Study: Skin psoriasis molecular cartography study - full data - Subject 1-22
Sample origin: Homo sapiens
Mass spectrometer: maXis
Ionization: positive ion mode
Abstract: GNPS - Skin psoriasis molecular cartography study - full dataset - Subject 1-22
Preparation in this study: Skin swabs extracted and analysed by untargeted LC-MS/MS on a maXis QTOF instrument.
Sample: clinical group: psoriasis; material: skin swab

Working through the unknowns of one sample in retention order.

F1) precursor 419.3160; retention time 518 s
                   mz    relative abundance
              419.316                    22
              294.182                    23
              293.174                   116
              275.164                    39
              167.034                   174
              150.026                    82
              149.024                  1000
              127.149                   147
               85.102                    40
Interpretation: Likely Diisononyl phthalate, CC(C)CCCCCCOC(=O)c1ccccc1C(=O)OCCCCCCC(C)C or a close isomer (C26H42O4, [M+H]+). Likely class: Benzene and substituted derivatives. Estimated probability 0.73.
Ranked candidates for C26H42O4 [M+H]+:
- 0.73 Diisononyl phthalate, CC(C)CCCCCCOC(=O)c1ccccc1C(=O)OCCCCCCC(C)C
- 0.08 Bis(3,5,5-trimethylhexyl) phthalate, CC(CCOC(=O)c1ccccc1C(=O)OCCC(C)CC(C)(C)C)CC(C)(C)C
- 0.19 none of these
Annotated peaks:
- 85.102 = C6H13+
- 127.149 = C9H19+
- 149.024 = C8H5O3+
- 167.034 = C8H7O4+
- 293.174 = C17H25O4+
- 419.316 = precursor

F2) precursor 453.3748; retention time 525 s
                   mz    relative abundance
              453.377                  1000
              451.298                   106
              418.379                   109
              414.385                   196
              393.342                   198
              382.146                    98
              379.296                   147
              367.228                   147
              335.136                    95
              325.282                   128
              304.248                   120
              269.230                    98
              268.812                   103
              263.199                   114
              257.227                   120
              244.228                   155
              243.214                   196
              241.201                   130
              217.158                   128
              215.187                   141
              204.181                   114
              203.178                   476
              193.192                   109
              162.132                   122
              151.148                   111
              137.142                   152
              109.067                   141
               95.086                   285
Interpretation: Small ions: 151.148 C11H19+, 95.086 C7H11+.

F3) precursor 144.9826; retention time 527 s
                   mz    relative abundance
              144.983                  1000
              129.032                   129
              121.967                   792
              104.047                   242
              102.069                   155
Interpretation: Ion formula probably C5H2N2NaS+. Much of the strong signal is not assigned to this ion.

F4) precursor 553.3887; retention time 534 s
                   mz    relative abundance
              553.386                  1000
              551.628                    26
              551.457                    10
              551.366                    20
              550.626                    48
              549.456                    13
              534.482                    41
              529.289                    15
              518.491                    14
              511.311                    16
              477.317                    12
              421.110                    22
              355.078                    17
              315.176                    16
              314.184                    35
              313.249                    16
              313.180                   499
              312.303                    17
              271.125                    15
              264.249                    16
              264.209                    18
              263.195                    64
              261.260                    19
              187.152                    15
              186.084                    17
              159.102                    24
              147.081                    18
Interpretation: Tentatively vitamin e succinate, Cc1c(C)c2c(c(C)c1OC(=O)CCC(=O)O)CCC(C)(CCCC(C)CCCC(C)CCCC(C)C)O2 or a related isomer (C33H54O5, [M+Na]+). A better scan would help confirm this. Estimated probability 0.57.
Ranked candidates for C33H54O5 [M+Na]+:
- 0.57 vitamin e succinate, Cc1c(C)c2c(c(C)c1OC(=O)CCC(=O)O)CCC(C)(CCCC(C)CCCC(C)CCCC(C)C)O2
- 0.43 none of these
Annotated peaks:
- 159.102 = C8H15O3+
- 313.180 = C20H25O3+
- 553.386 = precursor

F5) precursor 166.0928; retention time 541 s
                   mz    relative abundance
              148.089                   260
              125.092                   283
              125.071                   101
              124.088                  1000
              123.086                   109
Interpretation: Neutral losses: HNCO to 123.086.

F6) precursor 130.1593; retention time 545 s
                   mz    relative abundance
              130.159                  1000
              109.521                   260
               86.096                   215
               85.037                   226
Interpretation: Ion formula probably C8H20N+. A better scan would help confirm this.

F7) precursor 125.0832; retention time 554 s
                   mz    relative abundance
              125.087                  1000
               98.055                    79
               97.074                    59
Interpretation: Ion formula probably C5H9N4+. A better scan would help confirm this.

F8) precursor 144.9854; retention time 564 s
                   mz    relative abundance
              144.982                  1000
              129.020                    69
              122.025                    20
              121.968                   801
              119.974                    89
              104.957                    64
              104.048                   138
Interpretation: Reads as inorganic or metal-containing ion. Estimated probability 0.80.
